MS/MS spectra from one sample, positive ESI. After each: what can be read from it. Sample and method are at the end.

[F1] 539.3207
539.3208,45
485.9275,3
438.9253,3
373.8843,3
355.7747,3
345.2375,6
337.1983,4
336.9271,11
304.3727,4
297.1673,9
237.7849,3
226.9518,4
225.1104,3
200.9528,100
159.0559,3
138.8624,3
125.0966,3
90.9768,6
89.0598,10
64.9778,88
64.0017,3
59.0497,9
Tentative composition C27H48NaO9+. This ion alone may not settle the call. Some main peaks are unassigned, so the spectrum may be mixed. Retention 5.8 min.

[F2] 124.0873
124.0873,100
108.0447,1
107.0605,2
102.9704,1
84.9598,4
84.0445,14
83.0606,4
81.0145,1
Tentative composition C6H10N3+. Retention 5.8 min.

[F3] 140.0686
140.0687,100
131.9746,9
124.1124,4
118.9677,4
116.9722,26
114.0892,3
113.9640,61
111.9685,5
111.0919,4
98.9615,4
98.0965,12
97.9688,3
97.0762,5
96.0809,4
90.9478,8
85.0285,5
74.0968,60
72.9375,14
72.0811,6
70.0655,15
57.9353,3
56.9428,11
Low-mass fragments fit 72.0811 C4H10N+, 70.0655 C4H8N+. Retention 5.8 min.

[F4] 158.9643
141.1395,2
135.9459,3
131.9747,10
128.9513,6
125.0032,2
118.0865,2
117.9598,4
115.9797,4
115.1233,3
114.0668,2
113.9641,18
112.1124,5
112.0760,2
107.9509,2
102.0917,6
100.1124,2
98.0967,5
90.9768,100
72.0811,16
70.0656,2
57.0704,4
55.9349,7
Reads as inorganic or metal-containing ion. This scan alone may not settle the call. Retention 5.8 min.

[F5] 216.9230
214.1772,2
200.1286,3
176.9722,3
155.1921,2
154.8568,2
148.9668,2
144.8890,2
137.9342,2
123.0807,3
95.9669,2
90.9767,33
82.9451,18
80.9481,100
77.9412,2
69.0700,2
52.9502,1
Likely salt cluster ion: C2O2ClF3Na3+. Retention 5.8 min.

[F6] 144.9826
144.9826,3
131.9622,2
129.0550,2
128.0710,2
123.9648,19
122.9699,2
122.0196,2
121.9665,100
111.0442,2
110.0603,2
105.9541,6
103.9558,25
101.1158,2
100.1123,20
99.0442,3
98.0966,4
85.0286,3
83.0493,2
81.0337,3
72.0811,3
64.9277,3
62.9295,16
Reads as inorganic or metal-containing ion. Retention 5.9 min.

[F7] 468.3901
463.8943,1
413.0428,1
284.1790,6
283.1754,53 "C12H27O7+"
267.1066,1
239.1489,2
216.8300,1
195.1234,3
193.8971,1
185.1325,1
178.1158,2
177.1125,17
143.0710,1
134.0898,4
133.0864,63
128.9537,3
90.0632,4
89.0598,100
87.0442,2
69.0703,2
59.0497,2
57.0704,2
C24H54NO7+; most likely C24H50O7 as [M+NH4]+. No structure assigned. Likely class: Organooxygen compounds. Retention 5.9 min.
Candidates for C24H50O7 [M+NH4]+, with the chance of each: Hexaethylene glycol monododecyl ether, CCCCCCCCCCCCOCCOCCOCCOCCOCCOCCO 0.15; CCCCCCCCCCC(C)OCCOCCOCCOCCOCCOCCO (in silico) 0.05; CCCCCCCC(CCCC)OCCOCCOCCOCCOCCOCCO 0.04; something else 0.76

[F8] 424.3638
240.1528,7
239.1491,62 "C10H23O6+"
231.0970,5
221.1543,1
195.1234,4 "C8H19O5+"
177.1125,9
169.0264,3
167.0858,1
161.1326,1
151.0967,5 "C6H15O4+"
134.0896,4
133.0863,67
107.0705,1
105.0702,1
91.8885,1
90.9768,2
90.0632,6
89.0598,100
87.0441,1
71.0859,2
57.0704,2
[M+NH4]+ of C22H46O6; probably Laureth-5, CCCCCCCCCCCCOCCOCCOCCOCCOCCO or a near isomer. Likely class: Organooxygen compounds. Retention 5.9 min.
Candidates for C22H46O6 [M+NH4]+, with the chance of each: Laureth-5, CCCCCCCCCCCCOCCOCCOCCOCCOCCO 0.49; CCCCCCCCCCC(C)OCCOCCOCCOCCOCCO 0.17; CCCCCCCCCC(CC)OCCOCCOCCOCCOCCO 0.09; CCCCCCCC(CCCC)OCCOCCOCCOCCOCCO 0.04; something else 0.21

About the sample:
Sample origin: Homo sapiens
Mass spectrometer: Q Exactive
Study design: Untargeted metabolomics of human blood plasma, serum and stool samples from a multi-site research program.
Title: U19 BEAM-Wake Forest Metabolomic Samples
Keywords: Serum, Plasma, Fecal
Repository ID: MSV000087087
